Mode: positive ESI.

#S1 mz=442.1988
56.0498 59 C3H6N+
64.9282 30
70.0653 87 C4H8N+
72.0811 37
86.0964 280 C5H12N+
102.0548 45 C4H8NO2+
120.0808 939 C8H10N+
136.0428 107
136.0758 259 C8H10NO+
166.0865 123 C9H12NO2+
186.0908 54 C12H12NO+
203.1175 112 C12H15N2O+
204.1043 40
229.8839 35
231.1113 53
249.1248 999
249.1594 203 C14H21N2O2+
277.1187 361 C14H17N2O4+
277.1484 58
283.1108 192 C21H15O+
295.1318 131
311.1061 259 C22H15O2+
329.1480 41
442.2035 67
-> Composition C23H28N3O6+; not identified further. Retention 625 s.

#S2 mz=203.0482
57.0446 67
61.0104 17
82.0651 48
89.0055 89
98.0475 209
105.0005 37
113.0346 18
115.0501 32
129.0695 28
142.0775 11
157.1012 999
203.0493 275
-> Tentative composition C15H7O+. May be an in-source fragment. Retention 628 s.

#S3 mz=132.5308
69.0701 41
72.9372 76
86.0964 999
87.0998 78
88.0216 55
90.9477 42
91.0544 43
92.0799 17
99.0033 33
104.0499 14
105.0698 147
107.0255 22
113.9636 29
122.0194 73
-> Not annotated. Retention 630 s.

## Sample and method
Source: Homo sapiens
Method: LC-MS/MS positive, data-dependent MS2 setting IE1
Material: vaginal fluid
Study: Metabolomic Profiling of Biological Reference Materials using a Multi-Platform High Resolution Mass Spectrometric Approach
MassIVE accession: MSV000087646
